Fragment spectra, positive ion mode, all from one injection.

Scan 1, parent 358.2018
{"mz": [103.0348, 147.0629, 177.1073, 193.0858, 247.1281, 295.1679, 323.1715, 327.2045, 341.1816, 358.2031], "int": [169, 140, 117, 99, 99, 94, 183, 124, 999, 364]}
Ion formula probably C21H28NO4+. This scan alone may not settle the call. Much of the strong signal is not assigned to this ion. Eluted at 2.3 min.

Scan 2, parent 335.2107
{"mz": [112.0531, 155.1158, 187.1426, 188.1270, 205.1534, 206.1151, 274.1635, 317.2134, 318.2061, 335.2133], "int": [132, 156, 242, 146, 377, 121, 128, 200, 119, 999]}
Formula: undetermined. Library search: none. Eluted at 2.3 min.

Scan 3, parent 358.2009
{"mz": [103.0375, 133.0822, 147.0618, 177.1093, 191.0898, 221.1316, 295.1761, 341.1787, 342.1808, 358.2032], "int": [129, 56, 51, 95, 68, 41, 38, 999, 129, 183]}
Ion formula probably C21H28NO4+. This scan alone may not settle the call. Eluted at 2.4 min.

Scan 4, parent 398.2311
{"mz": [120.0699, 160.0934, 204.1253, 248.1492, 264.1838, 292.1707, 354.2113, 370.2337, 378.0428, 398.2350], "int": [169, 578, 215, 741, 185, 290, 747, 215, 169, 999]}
Neutral losses: CO to 370.2337. Formula: undetermined. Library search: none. Eluted at 2.4 min.

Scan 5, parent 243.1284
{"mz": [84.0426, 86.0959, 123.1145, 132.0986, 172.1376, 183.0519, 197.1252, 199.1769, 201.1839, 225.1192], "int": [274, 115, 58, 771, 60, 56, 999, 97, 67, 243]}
Neutral losses: H2O to 225.1192. By mass alone: 86.0959 C5H12N+. Formula: undetermined. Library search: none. Eluted at 2.4 min.

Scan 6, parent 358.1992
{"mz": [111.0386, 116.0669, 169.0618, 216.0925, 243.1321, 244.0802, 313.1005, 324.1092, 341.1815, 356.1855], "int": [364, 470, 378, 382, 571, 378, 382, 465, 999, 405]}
Ion formula probably C21H28NO4+. This scan alone may not settle the call. Much of the strong signal is not assigned to this ion. Eluted at 2.4 min.

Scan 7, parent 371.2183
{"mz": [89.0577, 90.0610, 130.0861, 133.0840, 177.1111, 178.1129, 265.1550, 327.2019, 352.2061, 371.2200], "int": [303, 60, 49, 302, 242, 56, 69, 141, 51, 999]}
Ion formula probably C21H32NaO4+. This ion alone may not settle the call. Estimated probability 0.74. Eluted at 2.4 min.
Peak assignments: 265.1550 C17H22NaO+ | 371.2200 C21H32NaO4+ (precursor)

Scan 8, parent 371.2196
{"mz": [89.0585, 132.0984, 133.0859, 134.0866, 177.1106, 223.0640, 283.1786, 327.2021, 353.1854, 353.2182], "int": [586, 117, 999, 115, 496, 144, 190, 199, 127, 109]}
By mass alone: 89.0585 C4H9O2+. Formula: undetermined. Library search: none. Eluted at 2.5 min.

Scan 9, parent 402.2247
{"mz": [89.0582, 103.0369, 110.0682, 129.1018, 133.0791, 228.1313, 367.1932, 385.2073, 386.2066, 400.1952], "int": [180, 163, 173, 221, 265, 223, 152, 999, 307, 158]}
By mass alone: 103.0369 C4H7O3+, 89.0582 C4H9O2+. Formula: undetermined. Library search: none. Eluted at 2.5 min.

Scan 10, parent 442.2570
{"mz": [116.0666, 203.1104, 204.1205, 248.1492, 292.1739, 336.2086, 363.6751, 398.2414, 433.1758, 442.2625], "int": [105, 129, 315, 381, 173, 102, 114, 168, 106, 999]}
Formula: undetermined. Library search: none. Eluted at 2.5 min.

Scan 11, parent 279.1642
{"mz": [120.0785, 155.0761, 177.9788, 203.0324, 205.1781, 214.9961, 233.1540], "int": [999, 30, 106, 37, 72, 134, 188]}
Candidate ion formulas, none certain: C13H27O4S+ (score 0.13, explains 62%). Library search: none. Eluted at 2.5 min.

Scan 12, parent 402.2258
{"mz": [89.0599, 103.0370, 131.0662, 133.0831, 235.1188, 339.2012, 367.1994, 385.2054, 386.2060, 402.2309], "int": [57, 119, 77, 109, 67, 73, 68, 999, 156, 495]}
By mass alone: 103.0370 C4H7O3+, 89.0599 C4H9O2+. Formula: undetermined. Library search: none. Eluted at 2.5 min.

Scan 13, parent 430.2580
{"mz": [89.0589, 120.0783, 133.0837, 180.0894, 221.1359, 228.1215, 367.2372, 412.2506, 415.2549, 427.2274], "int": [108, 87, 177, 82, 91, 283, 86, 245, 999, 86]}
Neutral losses: H2O to 412.2506. By mass alone: 89.0589 C4H9O2+. Formula: undetermined. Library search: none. Eluted at 2.5 min.

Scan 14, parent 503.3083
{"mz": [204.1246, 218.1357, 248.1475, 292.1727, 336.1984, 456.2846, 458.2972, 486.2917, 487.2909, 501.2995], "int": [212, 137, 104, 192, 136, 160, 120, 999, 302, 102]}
Ion formula probably C22H47O12+. This scan alone may not settle the call. Much of the strong signal is not assigned to this ion. Eluted at 2.6 min.

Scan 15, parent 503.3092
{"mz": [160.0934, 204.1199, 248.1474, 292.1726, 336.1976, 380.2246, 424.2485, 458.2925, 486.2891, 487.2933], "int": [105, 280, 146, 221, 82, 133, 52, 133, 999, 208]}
Ion formula probably C22H47O12+. This scan alone may not settle the call. Eluted at 2.6 min.

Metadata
Source: Homo sapiens
Instrument: maXis
Preparation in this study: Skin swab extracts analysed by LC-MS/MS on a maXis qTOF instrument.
Material: skin swab extract
Title: skin swabs
